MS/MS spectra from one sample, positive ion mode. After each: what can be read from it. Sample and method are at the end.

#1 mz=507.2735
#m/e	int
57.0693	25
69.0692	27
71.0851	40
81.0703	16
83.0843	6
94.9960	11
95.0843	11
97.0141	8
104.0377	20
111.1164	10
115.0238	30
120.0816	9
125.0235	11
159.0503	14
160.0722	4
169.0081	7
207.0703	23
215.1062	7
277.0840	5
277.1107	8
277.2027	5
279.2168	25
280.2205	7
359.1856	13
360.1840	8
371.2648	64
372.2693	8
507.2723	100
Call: Small ions: 125.0235 C6H5O3+, 111.1164 C8H15+, 83.0843 C6H11+, 81.0703 C6H9+, 71.0851 C5H11+, 69.0692 C5H9+, 57.0693 C4H9+. Elutes at 8.8 min.

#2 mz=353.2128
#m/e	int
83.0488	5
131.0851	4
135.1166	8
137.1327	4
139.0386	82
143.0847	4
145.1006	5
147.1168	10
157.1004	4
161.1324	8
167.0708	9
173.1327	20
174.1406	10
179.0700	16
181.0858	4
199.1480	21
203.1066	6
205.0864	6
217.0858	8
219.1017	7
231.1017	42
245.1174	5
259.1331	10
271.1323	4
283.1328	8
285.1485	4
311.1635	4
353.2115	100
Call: Ion C23H29O3+, likely [M+H]+ of C23H28O3; structure open. Confidence 0.77. Elutes at 9.2 min.
Peak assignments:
- 353.2115: C23H29O3+ (precursor)
- 311.1635: C20H23O3+ (C3H6 lost)
- 285.1485: C18H21O3+ (C5H8 lost)
- 283.1328: C18H19O3+ (C5H10 lost)
- 271.1323: C17H19O3+ (C6H10 lost)
- 259.1331: C16H19O3+ (C7H10 lost)
- 245.1174: C15H17O3+ (C8H12 lost)
- 231.1017: C14H15O3+ (C9H14 lost)
- 219.1017: C13H15O3+ (C10H14 lost)
- 217.0858: C13H13O3+ (C10H16 lost)
- 205.0864: C12H13O3+ (C11H16 lost)
- 203.1066: C13H15O2+ (C10H14O lost)
- 199.1480: C15H19+ (C8H10O3 lost)
- 181.0858: C10H13O3+ (C13H16 lost)
- 179.0700: C10H11O3+ (C13H18 lost)
- 174.1406: C13H18+•
- 173.1327: C13H17+ (C10H12O3 lost)
- 167.0708: C9H11O3+ (C14H18 lost)
- 161.1324: C12H17+ (C11H12O3 lost)
- 157.1004: C12H13+ (C11H16O3 lost)
- 147.1168: C11H15+
- 145.1006: C11H13+
- 143.0847: C11H11+
- 139.0386: C7H7O3+
- 137.1327: C10H17+
- 135.1166: C10H15+
- 131.0851: C10H11+
- 83.0488: C5H7O+
Structure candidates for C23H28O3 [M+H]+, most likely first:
- Citreomontanin, CC=C(C)C=C(C)C=C(C)C=CC=CC=Cc1oc(=O)cc(OC)c1C: 0.26
- Citreoviripyrone A, COc1cc(=O)oc(C=CC=CC2C(C)C3(C)C=C(C)C=C(C)C23)c1C: 0.19
- CCC=C(C)C=C(C)C=CC=CC=CC=Cc1oc(=O)cc(OC)c1C: 0.04
- none of these: 0.51

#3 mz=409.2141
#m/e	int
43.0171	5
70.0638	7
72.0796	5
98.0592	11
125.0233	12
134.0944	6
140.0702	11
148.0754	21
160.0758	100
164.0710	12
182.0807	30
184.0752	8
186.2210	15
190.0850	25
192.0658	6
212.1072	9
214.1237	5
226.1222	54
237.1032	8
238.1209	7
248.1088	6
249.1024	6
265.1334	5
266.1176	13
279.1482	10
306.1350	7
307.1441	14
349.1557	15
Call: Ion C24H29N2O4+, likely [M+H]+ of C24H28N2O4; structure open. Confidence 0.87. Elutes at 8.7 min.
Peak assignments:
- 349.1557: C21H21N2O3+ (C3H8O lost)
- 307.1441: C19H19N2O2+ (C5H10O2 lost)
- 279.1482: C18H19N2O+ (C6H10O3 lost)
- 266.1176: C17H16NO2+ (C7H13NO2 lost)
- 265.1334: C17H17N2O+ (C7H12O3 lost)
- 249.1024: C16H13N2O+ (C8H16O3 lost)
- 238.1209: C16H16NO+ (C8H13NO3 lost)
- 226.1222: C15H16NO+ (C9H13NO3 lost)
- 212.1072: C14H14NO+ (C10H15NO3 lost)
- 192.0658: C10H10NO3+
- 190.0850: C11H12NO2+
- 184.0752: C12H10NO+
- 182.0807: C9H12NO3+
- 164.0710: C9H10NO2+
- 160.0758: C10H10NO+
- 148.0754: C9H10NO+
- 140.0702: C7H10NO2+
- 125.0233: C6H5O3+
- 98.0592: C5H8NO+
- 72.0796: C4H10N+
- 70.0638: C4H8N+
- 43.0171: C2H3O+

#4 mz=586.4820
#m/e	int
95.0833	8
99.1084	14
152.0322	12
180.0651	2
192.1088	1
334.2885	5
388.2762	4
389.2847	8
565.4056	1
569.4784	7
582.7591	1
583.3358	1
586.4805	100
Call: Best ion formula, uncertain: C35H65NNaO4+. This ion alone may not settle the call. Elutes at 10.4 min.

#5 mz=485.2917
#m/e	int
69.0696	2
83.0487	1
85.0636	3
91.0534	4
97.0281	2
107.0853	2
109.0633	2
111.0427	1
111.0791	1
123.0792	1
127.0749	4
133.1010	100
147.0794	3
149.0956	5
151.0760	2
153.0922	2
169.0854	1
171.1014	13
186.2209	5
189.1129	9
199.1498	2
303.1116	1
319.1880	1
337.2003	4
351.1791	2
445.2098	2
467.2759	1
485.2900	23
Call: [M+H]+ of C29H40O6, probably CCCc1ccc(C2OC(C(O)CO)C3OC(c4ccc(CCC)cc4)OC(CCC)C3O2)cc1. Likely class: Benzene and substituted derivatives. Confidence 0.72. Elutes at 8.9 min.
Peak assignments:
- 485.2900: C29H41O6+ (precursor)
- 337.2003: C19H29O5+ (C10H12O lost)
- 171.1014: C9H15O3+
- 149.0956: C10H13O+
- 133.1010: C10H13+
- 127.0749: C7H11O2+
Structure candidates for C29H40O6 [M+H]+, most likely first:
- CCCc1ccc(C2OC(C(O)CO)C3OC(c4ccc(CCC)cc4)OC(CCC)C3O2)cc1: 0.72
- none of these: 0.28

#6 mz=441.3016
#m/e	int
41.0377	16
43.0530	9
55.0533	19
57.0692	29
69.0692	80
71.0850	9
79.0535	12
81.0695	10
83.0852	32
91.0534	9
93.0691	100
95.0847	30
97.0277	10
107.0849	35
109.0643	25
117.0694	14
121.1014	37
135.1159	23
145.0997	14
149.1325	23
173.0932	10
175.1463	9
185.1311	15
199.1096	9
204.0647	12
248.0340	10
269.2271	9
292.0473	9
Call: Best ion formula, uncertain: C28H41O4+. Confidence 0.80. Elutes at 9.6 min.
Peak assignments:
- 269.2271: C20H29+ (C8H12O4 lost)
- 199.1096: C14H15O+
- 185.1311: C14H17+
- 175.1463: C13H19+
- 149.1325: C11H17+
- 145.0997: C11H13+
- 135.1159: C10H15+
- 121.1014: C9H13+
- 117.0694: C9H9+
- 109.0643: C7H9O+
- 107.0849: C8H11+
- 97.0277: C5H5O2+
- 95.0847: C7H11+
- 93.0691: C7H9+
- 91.0534: C7H7+
- 83.0852: C6H11+
- 81.0695: C6H9+
- 79.0535: C6H7+
- 71.0850: C5H11+
- 69.0692: C5H9+
- 57.0692: C4H9+
- 55.0533: C4H7+
- 43.0530: C3H7+
- 41.0377: C3H5+

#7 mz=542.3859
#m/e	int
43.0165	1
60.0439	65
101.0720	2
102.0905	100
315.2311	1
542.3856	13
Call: Tentative formulas, best first: C33H52NO5+ (score 0.52, explains 88%). Under C33H52NO5+: assigned ions: 102.0905 C5H12NO+, 60.0439 C2H6NO+. Elutes at 9.6 min.

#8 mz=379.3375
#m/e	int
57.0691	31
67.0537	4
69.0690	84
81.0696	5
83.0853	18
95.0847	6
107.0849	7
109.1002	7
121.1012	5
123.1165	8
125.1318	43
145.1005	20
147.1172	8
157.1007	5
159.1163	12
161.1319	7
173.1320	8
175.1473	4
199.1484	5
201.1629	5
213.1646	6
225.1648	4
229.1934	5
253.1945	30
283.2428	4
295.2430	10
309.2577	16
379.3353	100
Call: [M+H-H2O]+ of C28H44O, probably Ergosterol, CC(C)C(C)C=CC(C)C1CCC2C3=CC=C4CC(O)CCC4(C)C3CCC21C. Confidence 0.70. Elutes at 10.3 min.
Peak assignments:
- 379.3353: C28H43+ (precursor)
- 309.2577: C23H33+ (C5H10 lost)
- 295.2430: C22H31+ (C6H12 lost)
- 283.2428: C21H31+ (C7H12 lost)
- 253.1945: C19H25+ (C9H18 lost)
- 229.1934: C17H25+ (C11H18 lost)
- 201.1629: C15H21+ (C13H22 lost)
- 199.1484: C15H19+ (C13H24 lost)
- 175.1473: C13H19+
- 173.1320: C13H17+
- 161.1319: C12H17+
- 159.1163: C12H15+
- 157.1007: C12H13+
- 147.1172: C11H15+
- 145.1005: C11H13+
- 125.1318: C9H17+ (*C(C)C=CC(C)C(C)C)
- 123.1165: C9H15+
- 121.1012: C9H13+
- 109.1002: C8H13+
- 107.0849: C8H11+
- 95.0847: C7H11+
- 83.0853: C6H11+
- 81.0696: C6H9+
- 69.0690: C5H9+
- 67.0537: C5H7+
- 57.0691: C4H9+
Structure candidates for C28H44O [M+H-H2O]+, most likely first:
- Ergosterol, CC(C)C(C)C=CC(C)C1CCC2C3=CC=C4CC(O)CCC4(C)C3CCC21C: 0.70
- none of these: 0.30

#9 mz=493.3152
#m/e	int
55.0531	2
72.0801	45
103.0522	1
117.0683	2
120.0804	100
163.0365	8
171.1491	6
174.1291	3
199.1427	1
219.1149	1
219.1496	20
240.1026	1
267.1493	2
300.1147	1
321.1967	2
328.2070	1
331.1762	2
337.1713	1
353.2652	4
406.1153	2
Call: Small ions: 171.1491 C9H19N2O+, 120.0804 C8H10N+, 72.0801 C4H10N+. Often a marker: 120.0804 (phenylalanine immonium); isomers are possible. Elutes at 9.0 min.

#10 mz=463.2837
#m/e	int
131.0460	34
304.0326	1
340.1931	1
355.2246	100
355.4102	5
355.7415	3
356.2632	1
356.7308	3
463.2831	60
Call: Tentatively Jiangxienone, CC(C)C(C)C=CC(C)C1CCC2C(=CC(=O)OC3(C)CCC=CC3=O)C(=O)CCC21C (C28H40O4, [M+Na]+). Likely class: Prenol lipids. Confidence 0.67. Elutes at 9.6 min.
Peak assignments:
- 463.2831: C28H40NaO4+ (precursor)
- 131.0460: C7H8NaO+
Structure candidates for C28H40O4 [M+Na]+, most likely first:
- Jiangxienone, CC(C)C(C)C=CC(C)C1CCC2C(=CC(=O)OC3(C)CCC=CC3=O)C(=O)CCC21C: 0.67
- none of these: 0.33

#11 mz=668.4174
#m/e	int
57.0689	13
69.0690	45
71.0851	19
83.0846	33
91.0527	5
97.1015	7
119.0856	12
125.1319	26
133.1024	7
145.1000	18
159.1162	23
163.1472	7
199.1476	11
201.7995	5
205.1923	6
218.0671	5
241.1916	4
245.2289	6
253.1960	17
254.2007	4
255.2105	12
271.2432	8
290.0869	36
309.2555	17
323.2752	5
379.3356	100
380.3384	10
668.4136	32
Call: Small ions: 163.1472 C12H19+, 159.1162 C12H15+, 145.1000 C11H13+, 125.1319 C9H17+, 119.0856 C9H11+, 97.1015 C7H13+, 83.0846 C6H11+, 71.0851 C5H11+, 69.0690 C5H9+, 57.0689 C4H9+. Elutes at 9.5 min.

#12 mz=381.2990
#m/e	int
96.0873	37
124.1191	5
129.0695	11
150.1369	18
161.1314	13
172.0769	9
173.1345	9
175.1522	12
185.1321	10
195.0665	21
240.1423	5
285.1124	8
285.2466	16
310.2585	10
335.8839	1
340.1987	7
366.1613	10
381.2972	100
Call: Small ions: 161.1314 C12H17+, 129.0695 C10H9+. Elutes at 9.6 min.

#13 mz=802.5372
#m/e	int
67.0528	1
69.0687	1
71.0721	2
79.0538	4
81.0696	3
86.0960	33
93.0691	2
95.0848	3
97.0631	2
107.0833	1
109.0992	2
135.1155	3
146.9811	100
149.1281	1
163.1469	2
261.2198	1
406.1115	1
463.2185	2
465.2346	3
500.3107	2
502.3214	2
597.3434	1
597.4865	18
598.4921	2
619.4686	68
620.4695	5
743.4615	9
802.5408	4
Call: Best ion formula, uncertain: C44H78NNaO8P+. Likely class: Glycerophospholipids. Confidence 0.78. Elutes at 10.0 min.
Peak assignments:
- 802.5408: C44H78NNaO8P+ (precursor)
- 743.4615: C41H69NaO8P+ (C3H9N lost)
- 146.9811: C2H5NaO4P+
- 86.0960: C5H12N+

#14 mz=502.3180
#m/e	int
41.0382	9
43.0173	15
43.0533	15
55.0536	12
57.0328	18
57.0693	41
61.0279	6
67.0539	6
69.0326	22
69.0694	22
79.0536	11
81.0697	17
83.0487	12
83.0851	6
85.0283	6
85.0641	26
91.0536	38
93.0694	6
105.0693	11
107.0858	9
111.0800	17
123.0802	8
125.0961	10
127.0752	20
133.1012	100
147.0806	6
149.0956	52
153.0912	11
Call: Tentatively CCCc1ccc(C2OC(C(O)CO)C3OC(c4ccc(CCC)cc4)OC(CCC)C3O2)cc1 (C29H40O6, [M+NH4]+). Confidence 0.69. Elutes at 8.9 min.
Peak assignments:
- 153.0912: C9H13O2+
- 149.0956: C10H13O+
- 147.0806: C10H11O+
- 133.1012: C10H13+
- 127.0752: C7H11O2+
- 125.0961: C8H13O+
- 123.0802: C8H11O+
- 111.0800: C7H11O+
- 107.0858: C8H11+
- 105.0693: C8H9+
- 93.0694: C7H9+
- 91.0536: C7H7+
- 85.0641: C5H9O+
- 85.0283: C4H5O2+
- 83.0851: C6H11+
- 83.0487: C5H7O+
- 81.0697: C6H9+
- 79.0536: C6H7+
- 69.0694: C5H9+
- 69.0326: C4H5O+
- 67.0539: C5H7+
- 61.0279: C2H5O2+
- 57.0693: C4H9+
- 57.0328: C3H5O+
- 55.0536: C4H7+
- 43.0533: C3H7+
- 43.0173: C2H3O+
- 41.0382: C3H5+
Structure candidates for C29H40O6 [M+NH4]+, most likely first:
- CCCc1ccc(C2OC(C(O)CO)C3OC(c4ccc(CCC)cc4)OC(CCC)C3O2)cc1: 0.69
- none of these: 0.31

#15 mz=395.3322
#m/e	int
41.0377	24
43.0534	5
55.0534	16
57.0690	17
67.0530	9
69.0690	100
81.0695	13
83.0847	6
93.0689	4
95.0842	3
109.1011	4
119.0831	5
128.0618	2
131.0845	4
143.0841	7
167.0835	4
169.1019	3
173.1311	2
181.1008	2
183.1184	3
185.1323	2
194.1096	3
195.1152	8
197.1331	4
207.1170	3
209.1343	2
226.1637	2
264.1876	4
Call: Ion C28H43O+, likely [M+H]+ of C28H42O; structure open. Confidence 0.79. Elutes at 9.6 min.
Peak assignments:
- 195.1152: C15H15+
- 143.0841: C11H11+
- 131.0845: C10H11+
- 93.0689: C7H9+
- 83.0847: C6H11+
- 81.0695: C6H9+
- 69.0690: C5H9+
- 67.0530: C5H7+
- 57.0690: C4H9+
- 55.0534: C4H7+
- 43.0534: C3H7+
- 41.0377: C3H5+
Structure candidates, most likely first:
- CC(C)C(C)C=CC(C)C1CC=C2C3=C(CCC21C)C1(C)CCC(O)CC1=CC3 as [M+H]+: 0.30
- Cc1c2c(cc3c1CCC1(C)C3CCC1C(C)C=CC(C)C(C)C)CC(O)CC2 as [M+H]+: 0.08
- Cerevisterol, CC(C)C(C)C=CC(C)C1CCC2C3=CC(O)C4(O)CC(O)CCC4(C)C3CCC21C as [M+H-2H2O]+: 0.05
- none of these: 0.57

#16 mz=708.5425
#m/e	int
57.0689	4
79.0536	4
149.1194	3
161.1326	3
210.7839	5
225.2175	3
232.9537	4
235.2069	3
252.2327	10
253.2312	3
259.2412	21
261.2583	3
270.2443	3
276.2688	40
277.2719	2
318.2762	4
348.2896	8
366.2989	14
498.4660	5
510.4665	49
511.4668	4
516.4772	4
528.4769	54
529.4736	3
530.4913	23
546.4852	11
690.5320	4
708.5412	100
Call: A weak lead: HexCer 35:4;O2, C41H73NO8, [M+H]+. Confidence 0.59. Elutes at 9.9 min.
Peak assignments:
- 708.5412: C41H74NO8+ (precursor)
- 690.5320: C41H72NO7+ (H2O lost)
- 546.4852: C35H64NO3+ (C6H10O5 lost)
- 530.4913: C35H64NO2+ (C6H10O6 lost)
- 529.4736: C39H61+ (C2H13NO8 lost)
- 528.4769: C35H62NO2+ (C6H12O6 lost)
- 516.4772: C34H62NO2+ (C7H12O6 lost)
- 511.4668: C32H63O4+ (C9H11NO4 lost)
- 510.4665: C35H60NO+ (C6H14O7 lost)
- 498.4660: C34H60NO+
- 366.2989: C22H40NO3+
- 348.2896: C22H38NO2+
- 318.2762: C21H36NO+
- 276.2688: C19H34N+
- 261.2583: C19H33+
- 259.2412: C19H31+
- 252.2327: C16H30NO+
- 161.1326: C12H17+
- 79.0536: C6H7+
- 57.0689: C4H9+

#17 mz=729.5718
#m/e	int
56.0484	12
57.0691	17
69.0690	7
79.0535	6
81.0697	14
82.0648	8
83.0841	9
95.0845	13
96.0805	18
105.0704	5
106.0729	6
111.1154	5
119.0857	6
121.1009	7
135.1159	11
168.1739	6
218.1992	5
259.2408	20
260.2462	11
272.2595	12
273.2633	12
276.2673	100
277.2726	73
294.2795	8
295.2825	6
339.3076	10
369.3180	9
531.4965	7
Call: Likely the lipid HexCer 35:2;O3 (C41H77NO9, [M+H]+). What was isolated is the M+1 isotope of that ion. Confidence 0.79. Elutes at 10.0 min.

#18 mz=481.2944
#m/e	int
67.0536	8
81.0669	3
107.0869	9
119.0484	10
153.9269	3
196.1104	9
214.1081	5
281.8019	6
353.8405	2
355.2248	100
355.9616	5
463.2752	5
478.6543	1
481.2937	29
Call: Ion C28H42NaO5+, likely [M+Na]+ of C28H42O5; structure open. Likely class: Prenol lipids. A better scan would help confirm this. Confidence 0.78. Elutes at 9.1 min.
Peak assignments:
- 481.2937: C28H42NaO5+ (precursor)
- 119.0484: C8H7O+
- 67.0536: C5H7+
Structure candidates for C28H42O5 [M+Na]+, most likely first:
- Chaxine B, CC(C)C(C)C=CC(C)C1CCC2C(=CC(=O)OC3(C)CCC(O)CC3=O)C(=O)CCC21C: 0.29
- CC(C)C(C)C=CC(C)C1CCC2C(=CC(=O)OC3CCC(C)(O)C(=O)C3)C(=O)CCC21C: 0.04
- none of these: 0.67

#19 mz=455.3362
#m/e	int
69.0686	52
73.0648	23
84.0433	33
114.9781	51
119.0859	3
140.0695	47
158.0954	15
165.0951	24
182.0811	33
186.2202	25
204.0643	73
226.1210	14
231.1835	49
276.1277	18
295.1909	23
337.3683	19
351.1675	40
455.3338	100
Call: Small ions: 158.0954 C11H12N+, 69.0686 C5H9+. Elutes at 8.9 min.

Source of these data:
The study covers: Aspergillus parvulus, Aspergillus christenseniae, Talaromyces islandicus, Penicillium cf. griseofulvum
Instrument: 6545 Q-TOF LC/MS
Project: Production of fungal quinones - problems and prospects MS data
Keywords: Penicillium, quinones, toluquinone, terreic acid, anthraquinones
